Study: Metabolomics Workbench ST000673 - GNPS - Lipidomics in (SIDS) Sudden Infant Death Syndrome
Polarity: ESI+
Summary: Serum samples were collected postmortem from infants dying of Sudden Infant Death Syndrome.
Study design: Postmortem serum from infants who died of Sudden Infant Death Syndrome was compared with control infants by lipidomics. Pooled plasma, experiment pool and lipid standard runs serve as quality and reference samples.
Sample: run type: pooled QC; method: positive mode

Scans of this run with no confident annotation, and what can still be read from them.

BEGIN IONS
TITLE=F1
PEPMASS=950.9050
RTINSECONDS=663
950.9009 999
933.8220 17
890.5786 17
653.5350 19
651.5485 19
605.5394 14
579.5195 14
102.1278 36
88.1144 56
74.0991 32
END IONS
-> By mass alone: 102.1278 C6H16N+. Formula: undetermined. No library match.

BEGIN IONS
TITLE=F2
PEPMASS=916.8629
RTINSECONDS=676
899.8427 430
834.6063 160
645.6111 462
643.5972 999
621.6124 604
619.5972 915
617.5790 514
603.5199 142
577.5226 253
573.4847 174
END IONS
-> Ion formula probably C59H114NO5+. This scan alone may not settle the call.

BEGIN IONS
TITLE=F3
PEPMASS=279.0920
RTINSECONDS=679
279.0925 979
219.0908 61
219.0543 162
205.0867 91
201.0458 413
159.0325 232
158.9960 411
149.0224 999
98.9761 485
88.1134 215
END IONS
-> The ion is C18H16OP+. Some main peaks are unassigned, so the spectrum may be mixed.

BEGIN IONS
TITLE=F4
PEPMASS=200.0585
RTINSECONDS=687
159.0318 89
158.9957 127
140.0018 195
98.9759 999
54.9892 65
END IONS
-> Reads as calcium adduct ion (CaC7H14NO3+).

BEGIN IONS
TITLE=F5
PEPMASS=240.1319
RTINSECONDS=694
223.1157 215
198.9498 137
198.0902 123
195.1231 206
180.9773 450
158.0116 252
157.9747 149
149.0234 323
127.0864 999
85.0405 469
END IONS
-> By mass alone: 85.0405 C3H5N2O+. Formula: undetermined. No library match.

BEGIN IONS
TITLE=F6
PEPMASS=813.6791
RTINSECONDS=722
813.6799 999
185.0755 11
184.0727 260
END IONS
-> Likely the lipid SM 42:2;O2 (C47H93N2O6P, [M+H]+).
Annotated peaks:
- m/z 184.0727 C5H15NO4P+
- m/z 813.6799 C47H94N2O6P+ precursor

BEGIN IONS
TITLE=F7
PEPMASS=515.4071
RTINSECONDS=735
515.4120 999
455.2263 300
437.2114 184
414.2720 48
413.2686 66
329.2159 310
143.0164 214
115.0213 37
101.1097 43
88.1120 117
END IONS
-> By mass alone: 88.1120 C5H14N+. Formula: undetermined. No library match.

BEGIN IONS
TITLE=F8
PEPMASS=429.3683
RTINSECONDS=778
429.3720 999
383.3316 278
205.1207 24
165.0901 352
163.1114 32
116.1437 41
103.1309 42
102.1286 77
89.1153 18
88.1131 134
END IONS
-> By mass alone: 116.1437 C7H18N+, 102.1286 C6H16N+. Formula: undetermined. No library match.

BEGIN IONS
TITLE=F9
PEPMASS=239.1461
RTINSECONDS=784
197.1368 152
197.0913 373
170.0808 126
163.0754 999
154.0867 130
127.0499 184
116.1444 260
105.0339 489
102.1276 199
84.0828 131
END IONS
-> Precursor loses C2H2O to 197.1368. By mass alone: 102.1276 C6H16N+. Formula: undetermined. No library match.

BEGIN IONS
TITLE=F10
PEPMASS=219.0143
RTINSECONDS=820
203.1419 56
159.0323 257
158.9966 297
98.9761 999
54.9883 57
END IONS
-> Reads as calcium adduct ion (CaC4H9N3O5+).

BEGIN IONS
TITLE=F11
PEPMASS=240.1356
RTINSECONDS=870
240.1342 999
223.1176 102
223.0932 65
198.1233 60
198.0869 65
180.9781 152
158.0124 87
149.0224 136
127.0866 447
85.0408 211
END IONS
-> By mass alone: 127.0866 C6H11N2O+. Formula: undetermined. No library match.

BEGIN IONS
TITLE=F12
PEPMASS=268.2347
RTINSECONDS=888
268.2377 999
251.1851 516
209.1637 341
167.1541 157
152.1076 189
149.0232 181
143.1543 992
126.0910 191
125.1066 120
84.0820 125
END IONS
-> By mass alone: 143.1543 C8H19N2+. Formula: undetermined. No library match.

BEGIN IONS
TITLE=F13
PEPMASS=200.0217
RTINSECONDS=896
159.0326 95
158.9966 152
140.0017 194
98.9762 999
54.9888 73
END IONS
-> Reads as calcium adduct ion (CaC6H10NO4+).

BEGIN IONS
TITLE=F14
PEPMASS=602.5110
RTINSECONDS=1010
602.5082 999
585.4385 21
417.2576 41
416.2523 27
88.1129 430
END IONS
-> By mass alone: 88.1129 C5H14N+. Ranked ion formulas (unconfirmed): C38H68NO4+ (score 0.36, explains 52%). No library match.

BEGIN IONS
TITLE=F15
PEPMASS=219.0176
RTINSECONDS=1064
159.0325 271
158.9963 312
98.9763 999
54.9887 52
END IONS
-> Likely metal adduct ion.

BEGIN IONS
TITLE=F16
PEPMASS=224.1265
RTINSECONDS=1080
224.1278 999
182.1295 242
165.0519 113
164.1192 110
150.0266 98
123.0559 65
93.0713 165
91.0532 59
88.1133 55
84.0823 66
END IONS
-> Ion formula probably C12H18NO3+.
